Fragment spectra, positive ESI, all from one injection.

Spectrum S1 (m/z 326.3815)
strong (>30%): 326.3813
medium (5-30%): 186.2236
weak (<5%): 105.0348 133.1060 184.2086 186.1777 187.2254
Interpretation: [M]+ of C22H48N; a weak lead is Didecyl-dimethylammonium, CCCCCCCCCC[N+](C)(C)CCCCCCCCCC or something close to it. This scan alone may not settle the call. Estimated probability 0.65. Eluted at 478 s.
Possible structures for C22H48N [M]+ (probability): Didecyl-dimethylammonium, CCCCCCCCCC[N+](C)(C)CCCCCCCCCC: 0.65 | none of these: 0.35
Fragment ions: 186.2236 C12H28N+ | 326.3813 precursor

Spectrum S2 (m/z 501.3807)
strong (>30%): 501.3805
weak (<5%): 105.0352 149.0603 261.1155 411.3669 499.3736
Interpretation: Tentative composition C26H54NaO7+. This ion alone may not settle the call. Eluted at 480 s.

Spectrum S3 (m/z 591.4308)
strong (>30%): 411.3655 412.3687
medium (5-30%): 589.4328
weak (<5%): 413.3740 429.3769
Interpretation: Likely formula C35H58O7 ([M+H]+, ion C35H59O7+). This scan alone may not settle the call. Estimated probability 0.83. Eluted at 481 s.
Possible structures for C35H58O7 [M+H]+ (probability): CCC(CCC(C)C1CCC2C3C(=O)C=C4CC(OC5OC(CO)C(O)C(O)C5O)CCC4(C)C3CCC12C)C(C)C: 0.38 | none of these: 0.62
Fragment ions: 411.3655 C29H47O+ | 429.3769 C29H49O2+

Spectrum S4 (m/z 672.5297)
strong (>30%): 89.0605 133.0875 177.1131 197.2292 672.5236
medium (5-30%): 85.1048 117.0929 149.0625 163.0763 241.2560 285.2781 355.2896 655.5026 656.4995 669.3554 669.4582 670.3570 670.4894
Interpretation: Likely formula C34H70O11 ([M+NH4]+, ion C34H74NO11+). This scan alone may not settle the call. Estimated probability 0.87. Eluted at 483 s.
Possible structures for C34H70O11 [M+NH4]+ (probability): CCCCCCCCCCCCCCOCCOCCOCCOCCOCCOCCOCCOCCOCCOCCO: 0.36 | none of these: 0.64
Fragment ions: 89.0605 C4H9O2+ | 117.0929 C6H13O2+ | 133.0875 C6H13O3+ | 163.0763 C10H11O2+ | 177.1131 C8H17O4+ | 285.2781 C18H37O2+ | 655.5026 C34H71O11+ (NH3 lost) | 656.4995 C33H70NO11+ (CH4 lost) | 672.5236 precursor

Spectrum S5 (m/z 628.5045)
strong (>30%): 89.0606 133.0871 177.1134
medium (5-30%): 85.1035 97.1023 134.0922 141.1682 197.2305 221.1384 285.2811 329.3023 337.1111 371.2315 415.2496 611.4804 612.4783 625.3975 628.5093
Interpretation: Tentative composition C32H70NO10+. This scan alone may not settle the call. Estimated probability 0.71. Eluted at 484 s.
Possible structures for C32H66O10 [M+NH4]+ (probability): CCCCCCCCCCCCCCOCCOCCOCCOCCOCCOCCOCCOCCOCCO: 0.30 | CCCCCCCCOCCOCCOCCOCCOCCOCCOCCOCCOCCOCCCCCC: 0.04 | CCCCCCCOCCOCCOCCOCCOCCOCCOCCOCCOCCOCCCCCCC: 0.03 | none of these: 0.63
Fragment ions: 89.0606 C4H9O2+ | 97.1023 C7H13+ | 133.0871 C6H13O3+ | 177.1134 C8H17O4+ | 221.1384 C10H21O5+ | 285.2811 C18H37O2+ | 329.3023 C20H41O3+ | 371.2315 C16H35O9+ | 415.2496 C18H39O10+ | 611.4804 C32H67O10+ (NH3 lost)

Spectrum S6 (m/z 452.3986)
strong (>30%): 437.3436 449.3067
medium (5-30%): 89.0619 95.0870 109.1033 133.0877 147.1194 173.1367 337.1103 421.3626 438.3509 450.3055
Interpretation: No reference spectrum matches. No confident formula. Small ions: 109.1033 C8H13+, 95.0870 C7H11+. Eluted at 485 s.

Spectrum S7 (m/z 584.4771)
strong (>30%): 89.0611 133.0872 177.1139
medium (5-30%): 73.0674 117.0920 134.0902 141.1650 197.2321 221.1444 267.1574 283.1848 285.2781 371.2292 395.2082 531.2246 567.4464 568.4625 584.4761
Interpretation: [M+NH4]+ of C30H62O9; a weak lead is CCCCCCCCCCCCCCOCCOCCOCCOCCOCCOCCOCCOCCO or something close to it. This scan alone may not settle the call. Estimated probability 0.50. Eluted at 486 s.
Possible structures for C30H62O9 [M+NH4]+ (probability): CCCCCCCCCCCCCCOCCOCCOCCOCCOCCOCCOCCOCCO: 0.50 | none of these: 0.50
Fragment ions: 89.0611 C4H9O2+ | 117.0920 C6H13O2+ | 133.0872 C6H13O3+ | 141.1650 C10H21+ | 177.1139 C8H17O4+ | 267.1574 C15H23O4+ | 285.2781 C18H37O2+ | 371.2292 C16H35O9+ | 567.4464 C30H63O9+ (NH3 lost) | 584.4761 precursor

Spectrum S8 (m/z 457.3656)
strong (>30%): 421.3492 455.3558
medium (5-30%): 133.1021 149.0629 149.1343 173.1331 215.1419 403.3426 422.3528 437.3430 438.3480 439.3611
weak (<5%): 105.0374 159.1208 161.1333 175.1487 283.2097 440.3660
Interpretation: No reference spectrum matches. Ranked ion formulas (unconfirmed): C30H49O3+ (82% of fragment height). Small ions: 149.1343 C11H17+. Eluted at 486 s.

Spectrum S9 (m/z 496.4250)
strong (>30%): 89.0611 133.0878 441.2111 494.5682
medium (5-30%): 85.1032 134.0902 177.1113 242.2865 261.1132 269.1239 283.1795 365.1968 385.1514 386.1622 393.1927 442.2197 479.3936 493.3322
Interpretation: Tentative composition C26H58NO7+. This scan alone may not settle the call. Much of the strong signal is not assigned to this ion. Eluted at 488 s.

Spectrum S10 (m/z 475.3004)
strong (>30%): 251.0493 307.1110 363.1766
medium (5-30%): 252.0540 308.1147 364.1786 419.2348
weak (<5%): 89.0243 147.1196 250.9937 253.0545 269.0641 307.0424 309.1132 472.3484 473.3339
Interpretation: Likely formula C28H43O4P ([M+H]+, ion C28H44O4P+). Estimated probability 0.89. Eluted at 492 s.
Possible structures for C28H43O4P [M+H]+ (probability): bis(2,4-ditert-butylphenyl) hydrogen phosphate, CC(C)(C)c1ccc(OP(=O)(O)Oc2ccc(C(C)(C)C)cc2C(C)(C)C)c(C(C)(C)C)c1: 0.30 | bis(2,6-ditert-butylphenyl) hydrogen phosphate, CC(C)(C)c1cccc(C(C)(C)C)c1OP(=O)(O)Oc1c(C(C)(C)C)cccc1C(C)(C)C: 0.07 | CC(C)(C)CC(C)(C)c1ccc(OP(=O)(O)Oc2ccc(C(C)(C)CC(C)(C)C)cc2)cc1: 0.04 | bis(3,5-ditert-butylphenyl) hydrogen phosphate, CC(C)(C)c1cc(OP(=O)(O)Oc2cc(C(C)(C)C)cc(C(C)(C)C)c2)cc(C(C)(C)C)c1: 0.03 | none of these: 0.56
Fragment ions: 307.1110 C16H20O4P+ | 363.1766 C20H28O4P+ | 419.2348 C24H36O4P+ (C4H8 lost)

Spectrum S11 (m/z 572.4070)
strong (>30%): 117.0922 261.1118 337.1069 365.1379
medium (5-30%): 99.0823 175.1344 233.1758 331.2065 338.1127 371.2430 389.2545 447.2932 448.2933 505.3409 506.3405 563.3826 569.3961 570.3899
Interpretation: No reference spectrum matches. No confident formula. Small ions: 99.0823 C6H11O+. Eluted at 492 s.

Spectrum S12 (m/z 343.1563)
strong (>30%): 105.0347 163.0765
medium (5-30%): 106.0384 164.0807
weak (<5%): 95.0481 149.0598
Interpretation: [M+H]+ of C20H22O5; best candidate, uncertain: Di(propylene glycol) dibenzoate, CC(COCC(C)OC(=O)c1ccccc1)OC(=O)c1ccccc1. Estimated probability 0.61. Eluted at 494 s.
Possible structures for C20H22O5 [M+H]+ (probability): Di(propylene glycol) dibenzoate, CC(COCC(C)OC(=O)c1ccccc1)OC(=O)c1ccccc1: 0.61 | 2-(2-benzoyloxypropoxy)propyl benzoate, CC(COC(=O)c1ccccc1)OCC(C)OC(=O)c1ccccc1: 0.11 | 3-(3-benzoyloxypropoxy)propyl benzoate, O=C(OCCCOCCCOC(=O)c1ccccc1)c1ccccc1: 0.10 | 2-(1-benzoyloxypropan-2-yloxy)propyl benzoate, CC(COC(=O)c1ccccc1)OC(C)COC(=O)c1ccccc1: 0.09 | none of these: 0.09
Fragment ions: 105.0347 C7H5O+ | 163.0765 C10H11O2+

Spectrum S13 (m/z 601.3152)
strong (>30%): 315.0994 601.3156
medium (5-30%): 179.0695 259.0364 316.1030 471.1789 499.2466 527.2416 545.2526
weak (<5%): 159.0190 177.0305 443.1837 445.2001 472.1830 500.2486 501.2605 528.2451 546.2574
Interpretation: Likely formula C28H51O10P ([M+Na]+, ion C28H51NaO10P+). This scan alone may not settle the call. Estimated probability 0.78. Eluted at 497 s.
Fragment ions: 443.1837 C19H33NaO8P+ | 471.1789 C20H33NaO9P+ | 527.2416 C24H41NaO9P+ (C4H10O lost) | 545.2526 C24H43NaO10P+ (C4H8 lost) | 601.3156 precursor

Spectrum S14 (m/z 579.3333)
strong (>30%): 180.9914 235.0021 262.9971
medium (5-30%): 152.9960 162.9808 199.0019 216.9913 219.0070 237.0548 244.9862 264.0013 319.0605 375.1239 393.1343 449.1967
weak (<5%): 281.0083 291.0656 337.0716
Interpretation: Tentative composition C28H52O10P+. This scan alone may not settle the call. Eluted at 497 s.

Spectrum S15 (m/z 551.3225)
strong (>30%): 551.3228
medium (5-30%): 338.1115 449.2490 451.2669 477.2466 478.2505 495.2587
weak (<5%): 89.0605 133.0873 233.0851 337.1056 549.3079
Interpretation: Tentative composition C33H44FN2O4+. This scan alone may not settle the call. Estimated probability 0.69. Eluted at 509 s.
Possible structures for C33H43FN2O4 [M+H]+ (probability): Cc1nc2c(cc(C3CCC(C)(C)CC3)n2C)c(-c2cc(F)c3c(c2C)CCCO3)c1C(OC(C)(C)C)C(=O)O: 0.27 | none of these: 0.73
Fragment ions: 477.2466 C30H34FO4+ (C3H10N2 lost) | 551.3228 precursor

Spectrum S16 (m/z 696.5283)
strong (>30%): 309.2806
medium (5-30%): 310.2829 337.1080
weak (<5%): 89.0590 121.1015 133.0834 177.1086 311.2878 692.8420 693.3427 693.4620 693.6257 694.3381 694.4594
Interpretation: [M+NH4]+ of C36H70O11; a weak lead is CCCCCCCCC=CCCCCCCCC(=O)OCCOCCOCCOCCOCCOCCOCCOCCOCCO or something close to it. This ion alone may not settle the call. Estimated probability 0.50. Eluted at 511 s.
Fragment ions: 309.2806 C20H37O2+

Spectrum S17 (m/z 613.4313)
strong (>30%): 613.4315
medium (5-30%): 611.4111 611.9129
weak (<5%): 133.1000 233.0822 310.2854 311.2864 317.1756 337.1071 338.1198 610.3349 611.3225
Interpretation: The ion is C32H62NaO9+. This ion alone may not settle the call. Eluted at 514 s.

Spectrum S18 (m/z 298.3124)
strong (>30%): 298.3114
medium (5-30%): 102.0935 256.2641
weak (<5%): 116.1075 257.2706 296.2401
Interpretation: [M+H]+ of C19H39NO; a weak lead is 3-methylbutan-1-amine tetradecanoyl chloride, CCCCCCCCCCCCCC(=O)NCCC(C)C or something close to it. This scan alone may not settle the call. Estimated probability 0.63. Eluted at 525 s.
Fragment ions: 116.1075 C6H14NO+ | 256.2641 C16H34NO+ (C3H6 lost) | 298.3114 precursor

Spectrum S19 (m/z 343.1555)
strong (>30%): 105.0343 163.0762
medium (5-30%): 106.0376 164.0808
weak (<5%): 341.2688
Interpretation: [M+H]+ of C20H22O5; best candidate, uncertain: Di(propylene glycol) dibenzoate, CC(COCC(C)OC(=O)c1ccccc1)OC(=O)c1ccccc1. Estimated probability 0.61. Eluted at 527 s.
Possible structures for C20H22O5 [M+H]+ (probability): Di(propylene glycol) dibenzoate, CC(COCC(C)OC(=O)c1ccccc1)OC(=O)c1ccccc1: 0.61 | 2-(2-benzoyloxypropoxy)propyl benzoate, CC(COC(=O)c1ccccc1)OCC(C)OC(=O)c1ccccc1: 0.11 | 3-(3-benzoyloxypropoxy)propyl benzoate, O=C(OCCCOCCCOC(=O)c1ccccc1)c1ccccc1: 0.10 | 2-(1-benzoyloxypropan-2-yloxy)propyl benzoate, CC(COC(=O)c1ccccc1)OC(C)COC(=O)c1ccccc1: 0.09 | none of these: 0.09
Fragment ions: 105.0343 C7H5O+ | 163.0762 C10H11O2+

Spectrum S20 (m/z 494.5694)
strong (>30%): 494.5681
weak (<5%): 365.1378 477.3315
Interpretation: The ion is C34H72N+. This scan alone may not settle the call. Eluted at 527 s.

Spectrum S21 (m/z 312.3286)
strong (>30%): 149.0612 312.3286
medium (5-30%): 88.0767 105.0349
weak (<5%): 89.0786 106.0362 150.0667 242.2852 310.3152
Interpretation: The ion is C20H42NO+. This scan alone may not settle the call. Eluted at 535 s.

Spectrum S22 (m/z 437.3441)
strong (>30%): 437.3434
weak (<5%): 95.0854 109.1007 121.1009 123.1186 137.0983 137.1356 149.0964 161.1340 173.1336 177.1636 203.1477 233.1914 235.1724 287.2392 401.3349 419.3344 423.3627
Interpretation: Tentative composition C30H45O2+. Estimated probability 0.58. Eluted at 537 s.
Fragment ions: 95.0854 C7H11+ | 109.1007 C8H13+ | 121.1009 C9H13+ | 123.1186 C9H15+ | 137.0983 C9H13O+ | 149.0964 C10H13O+ | 161.1340 C12H17+ | 173.1336 C13H17+ | 177.1636 C13H21+ | 233.1914 C16H25O+ | 235.1724 C15H23O2+ | 287.2392 C20H31O+ | 419.3344 C30H43O+ (H2O lost) | 437.3434 precursor

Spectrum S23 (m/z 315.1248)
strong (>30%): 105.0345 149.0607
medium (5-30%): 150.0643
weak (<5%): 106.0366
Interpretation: [M+H]+ of C18H18O5; probably Diethylene glycol dibenzoate, O=C(OCCOCCOC(=O)c1ccccc1)c1ccccc1 or a near isomer. Estimated probability 0.89. Eluted at 540 s.
Possible structures for C18H18O5 [M+H]+ (probability): Diethylene glycol dibenzoate, O=C(OCCOCCOC(=O)c1ccccc1)c1ccccc1: 0.45 | none of these: 0.55
Fragment ions: 105.0345 C7H5O+ | 149.0607 C9H9O2+

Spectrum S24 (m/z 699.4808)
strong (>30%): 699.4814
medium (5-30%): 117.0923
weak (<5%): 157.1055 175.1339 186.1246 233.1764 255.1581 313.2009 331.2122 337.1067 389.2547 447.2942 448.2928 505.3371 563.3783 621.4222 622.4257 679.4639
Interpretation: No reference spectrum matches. Ranked ion formulas (unconfirmed): C35H72O11P+ (96% of fragment height). Eluted at 543 s.

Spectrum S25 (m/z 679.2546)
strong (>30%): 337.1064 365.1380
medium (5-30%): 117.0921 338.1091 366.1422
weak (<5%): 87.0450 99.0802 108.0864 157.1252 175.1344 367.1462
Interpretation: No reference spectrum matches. Ranked ion formulas (unconfirmed): C40H39O10+ (92% of fragment height). Eluted at 543 s.

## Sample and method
Organism: Homo sapiens
Instrument: maXis
Preparation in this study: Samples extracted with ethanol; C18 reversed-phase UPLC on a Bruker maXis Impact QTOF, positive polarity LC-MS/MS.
Material: oral cavity swab
Method: C18 RP-UPLC maXis Impact positive mode
Clinical group: healthy late preterm infant
